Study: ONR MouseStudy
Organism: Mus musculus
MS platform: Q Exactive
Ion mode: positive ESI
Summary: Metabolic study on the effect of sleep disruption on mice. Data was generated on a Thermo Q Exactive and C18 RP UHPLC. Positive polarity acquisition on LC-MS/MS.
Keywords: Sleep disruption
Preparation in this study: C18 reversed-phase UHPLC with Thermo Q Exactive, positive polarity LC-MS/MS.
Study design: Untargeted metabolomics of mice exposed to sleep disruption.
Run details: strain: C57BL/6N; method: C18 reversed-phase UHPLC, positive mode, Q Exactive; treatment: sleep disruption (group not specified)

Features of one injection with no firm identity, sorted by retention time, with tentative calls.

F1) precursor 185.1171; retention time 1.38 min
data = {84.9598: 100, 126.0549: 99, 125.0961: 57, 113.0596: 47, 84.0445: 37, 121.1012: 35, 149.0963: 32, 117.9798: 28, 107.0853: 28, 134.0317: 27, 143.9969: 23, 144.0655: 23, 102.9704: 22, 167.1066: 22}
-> Composition C10H17O3+; not identified further. This scan alone may not settle the call. Much of the strong signal is not assigned to this ion.

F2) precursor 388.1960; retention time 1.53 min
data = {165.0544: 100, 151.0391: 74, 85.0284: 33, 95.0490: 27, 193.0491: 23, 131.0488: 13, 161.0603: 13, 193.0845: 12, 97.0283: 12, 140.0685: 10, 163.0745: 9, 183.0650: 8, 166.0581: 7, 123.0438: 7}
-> Tentative formulas, best first: C18H30NO8+ (81% of fragment height). If right, neutral C18H26O8, [M+NH4]+. If C18H30NO8+: assigned ions: 193.0491 C10H9O4+, 183.0650 C9H11O4+, 165.0544 C9H9O3+, 163.0745 C10H11O2+, 161.0603 C10H9O2+, 151.0391 C8H7O3+, 131.0488 C9H7O+, 123.0438 C7H7O2+, 97.0283 C5H5O2+, 95.0490 C6H7O+, 85.0284 C4H5O2+. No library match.

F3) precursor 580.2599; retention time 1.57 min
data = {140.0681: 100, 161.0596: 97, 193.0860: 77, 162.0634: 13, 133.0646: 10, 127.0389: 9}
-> Ion formula probably C25H42NO14+.
Possible structures for C25H38O14 [M+NH4]+ (probability): CCOC1C(O)C(CO)OC(Oc2c(OC)cc(C=CCOC3OC(CO)C(O)C(O)C3O)cc2OC)C1O (in silico) (0.06); CC(=O)OCC1(O)C(OC(C)=O)CC2C(COC3OC(CO)C(O)C(O)C3O)=COC(OC(=O)CC(C)C)C21 (0.04); not listed (0.90)
Peak formulas, by exact mass: m/z 127.0389 C6H7O3+; m/z 133.0646 C9H9O+; m/z 161.0596 C10H9O2+; m/z 193.0860 C11H13O3+

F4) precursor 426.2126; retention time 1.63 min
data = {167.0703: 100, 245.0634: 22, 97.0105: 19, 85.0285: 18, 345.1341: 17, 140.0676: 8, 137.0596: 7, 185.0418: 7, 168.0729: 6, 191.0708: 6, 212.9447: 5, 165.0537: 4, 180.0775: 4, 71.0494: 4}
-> Ion formula probably C22H28N5O4+.
Peak formulas, by exact mass: m/z 71.0494 C4H7O+; m/z 85.0285 C4H5O2+; m/z 165.0537 C9H9O3+; m/z 167.0703 C9H11O3+; m/z 180.0775 C8H10N3O2+; m/z 191.0708 C11H11O3+; m/z 345.1341 C20H17N4O2+ loss of C2H11NO2

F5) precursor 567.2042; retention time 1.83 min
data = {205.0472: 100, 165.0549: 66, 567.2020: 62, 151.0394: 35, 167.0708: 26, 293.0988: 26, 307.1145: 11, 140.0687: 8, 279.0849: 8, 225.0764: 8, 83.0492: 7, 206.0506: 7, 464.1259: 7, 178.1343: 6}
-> Fragments with one fitting formula: 167.0708 C9H11O3+, 83.0492 C5H7O+. No confident formula. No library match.

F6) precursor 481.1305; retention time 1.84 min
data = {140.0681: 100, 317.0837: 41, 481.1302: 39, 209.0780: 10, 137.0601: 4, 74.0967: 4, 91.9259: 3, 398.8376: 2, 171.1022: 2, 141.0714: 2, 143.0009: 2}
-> Ion formula probably C20H26NaO12+. This ion alone may not settle the call. Much of the strong signal is not assigned to this ion.

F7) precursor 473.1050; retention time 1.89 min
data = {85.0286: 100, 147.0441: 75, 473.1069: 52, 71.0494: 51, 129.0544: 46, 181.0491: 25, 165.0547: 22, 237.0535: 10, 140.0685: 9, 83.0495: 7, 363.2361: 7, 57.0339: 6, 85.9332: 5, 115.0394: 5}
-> C18H26KO12+; most likely C18H26O12 as [M+K]+. No structure assigned. This ion alone may not settle the call.
Peak formulas, by exact mass: m/z 57.0339 C3H5O+; m/z 71.0494 C4H7O+; m/z 83.0495 C5H7O+; m/z 85.0286 C4H5O2+; m/z 115.0394 C5H7O3+; m/z 129.0544 C6H9O3+; m/z 147.0441 C9H7O2+; m/z 165.0547 C9H9O3+; m/z 181.0491 C9H9O4+; m/z 473.1069 C18H26KO12+ precursor

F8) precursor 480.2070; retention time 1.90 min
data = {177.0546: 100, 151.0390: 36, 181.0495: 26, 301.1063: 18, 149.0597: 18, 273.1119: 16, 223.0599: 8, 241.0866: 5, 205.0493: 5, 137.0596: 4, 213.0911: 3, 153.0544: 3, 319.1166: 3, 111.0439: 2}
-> C20H34NO12+; most likely C20H30O12 as [M+NH4]+. No structure assigned.
Peak formulas, by exact mass: m/z 149.0597 C9H9O2+; m/z 151.0390 C8H7O3+; m/z 177.0546 C10H9O3+; m/z 181.0495 C9H9O4+; m/z 205.0493 C11H9O4+; m/z 223.0599 C11H11O5+; m/z 241.0866 C15H13O3+; m/z 301.1063 C17H17O5+ loss of C3H17NO7

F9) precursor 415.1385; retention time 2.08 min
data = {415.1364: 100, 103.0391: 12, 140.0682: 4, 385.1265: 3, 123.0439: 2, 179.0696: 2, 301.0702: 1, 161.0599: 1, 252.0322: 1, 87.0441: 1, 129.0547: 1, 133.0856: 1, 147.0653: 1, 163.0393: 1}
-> Fragments with one fitting formula: 129.0547 C6H9O3+, 103.0391 C4H7O3+, 87.0441 C4H7O2+. No confident formula. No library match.

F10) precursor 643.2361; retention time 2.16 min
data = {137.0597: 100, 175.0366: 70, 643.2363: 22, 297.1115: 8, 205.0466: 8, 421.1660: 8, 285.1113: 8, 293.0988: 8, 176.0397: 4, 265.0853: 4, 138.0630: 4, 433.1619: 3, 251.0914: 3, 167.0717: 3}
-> C31H40NaO13+; most likely C31H40O13 as [M+Na]+. No structure assigned. This scan alone may not settle the call.
Peak formulas, by exact mass: m/z 175.0366 C8H8NaO3+; m/z 205.0466 C9H10NaO4+; m/z 265.0853 C17H13O3+; m/z 285.1113 C17H17O4+; m/z 293.0988 C13H18NaO6+; m/z 297.1115 C18H17O4+; m/z 643.2363 C31H40NaO13+ precursor

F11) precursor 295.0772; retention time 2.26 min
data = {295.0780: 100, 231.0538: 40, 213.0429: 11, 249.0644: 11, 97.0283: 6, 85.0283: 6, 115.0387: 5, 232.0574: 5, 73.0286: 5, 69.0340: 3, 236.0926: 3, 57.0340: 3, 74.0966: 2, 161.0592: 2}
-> Fragments with one fitting formula: 115.0387 C5H7O3+, 85.0283 C4H5O2+, 73.0286 C3H5O2+, 69.0340 C4H5O+, 57.0340 C3H5O+. No confident formula. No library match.

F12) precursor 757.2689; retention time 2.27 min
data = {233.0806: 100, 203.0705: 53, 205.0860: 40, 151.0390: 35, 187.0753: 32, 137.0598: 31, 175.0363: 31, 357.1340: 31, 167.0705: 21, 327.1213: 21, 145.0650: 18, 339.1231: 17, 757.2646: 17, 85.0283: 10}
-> Tentative formulas, best first: C38H45O16+ (94% of fragment height); C31H50O19P+ (100% of fragment height). If right, neutral C38H44O16, [M+H]+. If C38H45O16+: peaks explained: 357.1340 C20H21O6+, 339.1231 C20H19O5+, 327.1213 C19H19O5+, 233.0806 C13H13O4+, 205.0860 C12H13O3+, 203.0705 C12H11O3+, 187.0753 C12H11O2+, 167.0705 C9H11O3+, 151.0390 C8H7O3+, 145.0650 C10H9O+, 85.0283 C4H5O2+. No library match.

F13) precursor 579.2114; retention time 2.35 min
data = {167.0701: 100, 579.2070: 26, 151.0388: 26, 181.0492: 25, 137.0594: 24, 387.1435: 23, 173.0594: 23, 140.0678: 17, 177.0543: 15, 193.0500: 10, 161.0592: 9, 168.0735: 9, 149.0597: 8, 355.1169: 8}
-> Tentative formulas, best first: C34H31N2O7+ (91% of fragment height). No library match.

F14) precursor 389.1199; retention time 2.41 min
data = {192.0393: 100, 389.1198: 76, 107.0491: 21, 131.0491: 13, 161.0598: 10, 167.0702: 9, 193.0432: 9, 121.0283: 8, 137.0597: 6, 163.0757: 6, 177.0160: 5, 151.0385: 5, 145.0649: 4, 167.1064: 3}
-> Ion formula probably C18H22NaO8+. This ion alone may not settle the call.
Peak formulas, by exact mass: m/z 107.0491 C7H7O+; m/z 121.0283 C7H5O2+; m/z 131.0491 C9H7O+; m/z 151.0385 C8H7O3+; m/z 161.0598 C10H9O2+; m/z 163.0757 C10H11O2+; m/z 167.0702 C9H11O3+; m/z 177.0160 C7H6NaO4+; m/z 192.0393 C8H9NaO4+•; m/z 389.1198 C18H22NaO8+ precursor

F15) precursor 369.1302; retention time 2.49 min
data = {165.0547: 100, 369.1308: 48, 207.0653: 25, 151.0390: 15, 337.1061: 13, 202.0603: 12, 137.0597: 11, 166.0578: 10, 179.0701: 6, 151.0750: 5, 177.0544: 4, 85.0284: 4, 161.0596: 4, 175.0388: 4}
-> Ion formula probably C19H22NaO6+. This ion alone may not settle the call.
Peak formulas, by exact mass: m/z 85.0284 C4H5O2+; m/z 151.0390 C8H7O3+; m/z 151.0750 C9H11O2+; m/z 161.0596 C10H9O2+; m/z 165.0547 C9H9O3+; m/z 175.0388 C10H7O3+ loss of C9H15NaO3; m/z 177.0544 C10H9O3+ loss of C9H13NaO3; m/z 179.0701 C10H11O3+ loss of C9H11NaO3; m/z 202.0603 C10H11NaO3+•; m/z 207.0653 C11H11O4+ loss of C8H11NaO2; m/z 337.1061 C18H18NaO5+ loss of CH4O; m/z 369.1308 C19H22NaO6+ precursor
